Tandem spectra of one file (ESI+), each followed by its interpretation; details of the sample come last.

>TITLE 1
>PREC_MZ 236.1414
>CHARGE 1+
142.1228 [100] (C8H16NO+);
236.1420 [95] (C11H23ClNO2+ (precursor));
136.0525 [65] (C5H11ClNO+);
121.1013 [55] (C9H13+);
201.1643 [31];
161.1329 [28];
159.1172 [28];
119.0856 [27] (C9H11+);
81.0700 [16] (C6H9+);
95.0854 [16] (C7H11+);
219.1748 [12];
96.0212 [11] (C2H7ClNO+);
123.1171 [10] (C9H15+);
145.1012 [10];
133.1014 [10];
217.1596 [10];
93.0700 [10] (C7H9+);
109.1012 [10] (C8H13+);
105.0700 [9] (C8H9+);
131.0857 [5];
107.0853 [5] (C8H11+);
177.1275 [5];
175.1487 [5];
57.0704 [4] (C4H9+);
179.1066 [4];
71.0494 [4];
177.0550 [3];
135.1172 [3]
Call: Tentative composition C11H23ClNO2+. RT = 174 s.
Candidates for C11H22ClNO2 [M+H]+, with the chance of each: CC1(C)CC(O)CC(C)(C)N1OCCCl (in silico) 19%; other 81%

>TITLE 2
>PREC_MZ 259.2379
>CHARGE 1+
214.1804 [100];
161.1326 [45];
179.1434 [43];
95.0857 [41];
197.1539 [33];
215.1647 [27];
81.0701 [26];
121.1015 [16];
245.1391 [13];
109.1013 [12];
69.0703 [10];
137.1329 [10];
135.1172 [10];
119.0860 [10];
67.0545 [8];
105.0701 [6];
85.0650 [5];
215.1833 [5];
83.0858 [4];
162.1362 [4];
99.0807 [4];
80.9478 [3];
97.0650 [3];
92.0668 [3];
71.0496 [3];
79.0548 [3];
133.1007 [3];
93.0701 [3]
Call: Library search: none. Formula: undetermined. Neutral losses: C2H7N to 214.1804. By mass alone: 109.1013 C8H13+, 95.0857 C7H11+, 85.0650 C5H9O+, 81.0701 C6H9+, 69.0703 C5H9+, 67.0545 C5H7+. RT = 179 s

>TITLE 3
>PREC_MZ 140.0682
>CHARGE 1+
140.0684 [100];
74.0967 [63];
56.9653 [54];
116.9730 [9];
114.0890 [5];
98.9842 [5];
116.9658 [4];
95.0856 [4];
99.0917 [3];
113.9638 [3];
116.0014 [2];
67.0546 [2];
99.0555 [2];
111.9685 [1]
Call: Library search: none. Formula: undetermined. RT = 176 s

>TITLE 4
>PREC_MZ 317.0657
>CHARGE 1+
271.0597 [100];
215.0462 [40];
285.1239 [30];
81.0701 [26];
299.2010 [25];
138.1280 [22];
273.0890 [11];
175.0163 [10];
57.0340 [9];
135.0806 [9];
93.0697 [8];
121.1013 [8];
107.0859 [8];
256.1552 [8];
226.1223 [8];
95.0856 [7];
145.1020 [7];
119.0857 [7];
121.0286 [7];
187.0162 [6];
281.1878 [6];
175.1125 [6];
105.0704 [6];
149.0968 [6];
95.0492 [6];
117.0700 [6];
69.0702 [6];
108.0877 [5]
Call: Tentative composition C16H13O7+. RT = 175 s

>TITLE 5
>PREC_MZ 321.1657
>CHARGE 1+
83.0494 [100] (C5H7O+);
125.0962 [99] (C8H13O+);
141.0912 [69] (C8H13O2+);
107.0859 [50] (C8H11+);
115.0391 [25] (C5H7O3+);
321.1681 [25] (C13H25N2O7+ (precursor));
127.0755 [17] (C7H11O2+);
172.0973 [15] (C8H14NO3+);
86.0603 [6] (C4H8NO+);
126.0996 [5];
81.0700 [5] (C6H9+);
95.0855 [4];
109.0654 [4];
123.1169 [4];
253.1229 [4];
122.0815 [4];
121.1016 [4];
69.0340 [4];
100.0521 [3];
151.0158 [3];
278.9767 [3];
173.1948 [3];
241.8039 [3];
55.0549 [3];
66.8863 [3]
Call: Tentative composition C13H25N2O7+. This spectrum alone may not be enough to confirm it. RT = 183 s

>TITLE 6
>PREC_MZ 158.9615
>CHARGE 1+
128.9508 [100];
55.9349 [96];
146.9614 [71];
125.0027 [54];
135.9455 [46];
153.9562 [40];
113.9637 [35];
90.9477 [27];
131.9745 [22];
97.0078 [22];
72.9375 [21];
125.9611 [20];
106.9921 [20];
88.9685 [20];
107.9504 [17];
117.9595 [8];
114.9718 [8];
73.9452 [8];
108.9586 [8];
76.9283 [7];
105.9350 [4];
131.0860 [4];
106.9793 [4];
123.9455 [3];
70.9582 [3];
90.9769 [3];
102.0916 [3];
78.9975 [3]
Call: Likely inorganic or metal-containing ion. RT = 172 s

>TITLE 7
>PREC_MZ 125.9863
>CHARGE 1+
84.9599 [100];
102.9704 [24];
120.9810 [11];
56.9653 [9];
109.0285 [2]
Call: Reads as calcium adduct ion (CaC3H4NO2+). RT = 176 s

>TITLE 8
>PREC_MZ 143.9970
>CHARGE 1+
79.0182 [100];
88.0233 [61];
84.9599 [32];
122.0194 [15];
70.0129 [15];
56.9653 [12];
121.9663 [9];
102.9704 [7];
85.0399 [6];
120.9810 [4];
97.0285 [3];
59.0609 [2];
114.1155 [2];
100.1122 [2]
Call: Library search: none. Formula: undetermined. By mass alone: 79.0182 C5H3O+. RT = 173 s

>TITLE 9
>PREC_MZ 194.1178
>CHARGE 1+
194.1178 [100] (C11H16NO2+ (precursor));
135.0442 [52] (C8H7O2+);
58.0657 [18] (C3H8N+);
89.0598 [4];
107.0492 [3] (C7H7O+);
137.0963 [2];
136.0471 [2];
95.0854 [1];
119.0855 [1];
133.0648 [1]
Call: Tentatively (4-carboxyphenyl)methyl-trimethylazanium, C[N+](C)(C)Cc1ccc(C(=O)O)cc1 (C11H16NO2, [M]+). RT = 179 s.
Candidates for C11H16NO2 [M]+, with the chance of each: (4-carboxyphenyl)methyl-trimethylazanium, C[N+](C)(C)Cc1ccc(C(=O)O)cc1 57%; (3-carboxyphenyl)methyl-trimethylazanium, C[N+](C)(C)Cc1cccc(C(=O)O)c1 6%; other 37%

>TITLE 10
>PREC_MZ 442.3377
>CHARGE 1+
59.0496 [100] (C3H7O+);
117.0912 [41] (C6H13O2+);
175.1333 [17] (C9H19O3+);
57.0340 [10] (C3H5O+);
233.1752 [6] (C12H25O4+);
115.0754 [6] (C6H11O2+);
89.0598 [4];
425.3105 [4];
99.0805 [3];
133.0650 [2];
87.0441 [2]
Call: Likely PPG (7), CC(O)COC(C)COC(C)COC(C)COC(C)COC(C)COC(C)CO (C21H44O8, [M+NH4]+). Likely class: Organooxygen compounds. RT = 181 s.
Candidates for C21H44O8 [M+NH4]+, with the chance of each: PPG (7), CC(O)COC(C)COC(C)COC(C)COC(C)COC(C)COC(C)CO 75%; CC(O)COCC(C)OCC(C)OCC(C)OCC(C)OCC(C)OCC(C)O 3%; other 22%

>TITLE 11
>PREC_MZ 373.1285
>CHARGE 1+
241.0861 [100] (C15H13O3+);
287.0912 [71] (C16H15O5+);
213.0913 [40] (C14H13O2+);
91.0543 [38] (C7H7+);
269.0807 [36] (C16H13O4+);
167.0339 [11] (C8H7O4+);
242.0892 [7];
226.0627 [6];
89.0600 [4] (C4H9O2+);
288.0953 [4];
87.0443 [4];
270.0851 [3];
214.0944 [2];
101.0713 [2]
Call: Tentative composition C20H21O7+. RT = 182 s

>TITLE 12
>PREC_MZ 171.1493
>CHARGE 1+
171.1494 [100] (C9H19N2O+ (precursor));
89.0710 [76] (C3H9N2O+);
100.1122 [70] (C6H14N+);
148.9773 [69];
72.0447 [52] (C3H6NO+);
88.9526 [42];
142.1467 [36];
130.9667 [34];
125.9612 [17];
83.0856 [17] (C6H11+);
69.0703 [16] (C5H9+);
55.0549 [13] (C4H7+);
107.9505 [13];
139.1117 [12];
113.1075 [11] (C6H13N2+);
89.9399 [8];
130.0612 [8];
106.9630 [8];
124.9738 [8];
93.0701 [4] (C7H9+);
121.1013 [4];
97.1016 [4] (C7H13+);
57.0704 [3];
147.9695 [3];
148.0184 [3];
83.0496 [2];
97.0645 [2];
72.0811 [2]
Call: Ion C9H19N2O+, likely [M+H]+ of C9H18N2O; structure open. RT = 180 s.
Candidates for C9H18N2O [M+H]+, with the chance of each: 3-Cyclohexyl-1,1-dimethylurea, CN(C)C(=O)NC1CCCCC1 32%; 1-Cyclohexyl-3-ethylurea, CCNC(=O)NC1CCCCC1 4%; other 64%

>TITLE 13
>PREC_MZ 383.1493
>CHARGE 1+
323.1279 [100] (C20H19O4+);
291.1014 [69] (C19H15O3+);
263.1066 [27] (C18H15O2+);
199.0755 [18] (C13H11O2+);
231.0809 [16] (C17H11O+);
137.0602 [15] (C8H9O2+);
276.0780 [14] (C18H12O3+•);
292.1063 [14];
259.0753 [13];
161.0602 [12] (C10H9O2+);
248.0835 [12] (C17H12O2+•);
260.0840 [12] (C18H12O2+•);
293.0814 [10] (C18H13O4+);
308.1036 [10] (C19H16O4+•);
203.0855 [9] (C16H11+);
324.1315 [8];
277.0852 [4] (C18H13O3+);
232.0883 [3];
105.0702 [3];
129.0700 [3];
175.0755 [3];
81.0700 [3];
95.0858 [2];
264.1077 [2];
93.0707 [2]
Call: Ion C22H23O6+, likely [M+H]+ of C22H22O6; structure open. RT = 185 s.
Candidates, with the chance of each: COc1cc(-c2c(C)c(COC(C)=O)cc3cc(OC)c(O)cc23)ccc1O as [M+H]+ (in silico) 7%; COc1cc(C2Oc3c(OC)cc(C=CCO)cc3C2COC(C)=O)ccc1O as [M+H-H2O]+ (in silico) 3%; other 90%

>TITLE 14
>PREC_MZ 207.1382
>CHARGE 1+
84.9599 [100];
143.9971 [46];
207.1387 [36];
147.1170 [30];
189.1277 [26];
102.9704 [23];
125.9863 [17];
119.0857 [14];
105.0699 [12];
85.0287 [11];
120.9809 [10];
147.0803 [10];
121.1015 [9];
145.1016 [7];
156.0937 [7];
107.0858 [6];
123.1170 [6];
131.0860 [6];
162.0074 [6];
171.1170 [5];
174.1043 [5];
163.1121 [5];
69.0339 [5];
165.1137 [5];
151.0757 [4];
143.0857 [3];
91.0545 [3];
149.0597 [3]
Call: Ion C13H19O2+, likely [M+H]+ of C13H18O2; structure open. Much of the strong signal is not assigned to this ion. RT = 179 s

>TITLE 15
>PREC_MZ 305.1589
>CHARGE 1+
101.0599 [100] (C5H9O2+);
69.0339 [68] (C4H5O+);
119.0705 [51] (C5H11O3+);
83.0494 [42] (C5H7O+);
87.0442 [36] (C4H7O2+);
59.0496 [35] (C3H7O+);
123.1171 [14] (C9H15+);
55.0548 [9] (C4H7+);
115.0757 [9] (C6H11O2+);
133.0650 [8] (C9H9O+);
81.0701 [5] (C6H9+);
135.1174 [5] (C10H15+);
69.0702 [5] (C5H9+);
169.0863 [5] (C9H13O3+);
109.1016 [5] (C8H13+);
107.0857 [4];
91.0544 [4];
159.1167 [4];
287.2365 [4];
105.0700 [3];
149.1327 [3];
95.0855 [3];
67.0547 [3];
155.0708 [3];
292.7342 [3];
222.8986 [3];
151.1123 [3];
113.0597 [3]
Call: Ion C14H25O7+, likely [M+H]+ of C14H24O7; structure open. RT = 178 s

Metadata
Source given for the study: environmental samples
Acquired on: Q Exactive
Preparation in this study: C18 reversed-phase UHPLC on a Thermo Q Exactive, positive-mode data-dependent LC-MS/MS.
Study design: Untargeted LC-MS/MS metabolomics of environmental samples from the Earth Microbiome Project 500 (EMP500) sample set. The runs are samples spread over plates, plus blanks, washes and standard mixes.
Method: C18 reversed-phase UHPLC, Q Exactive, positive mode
Study: EMP 500 Metabolomics
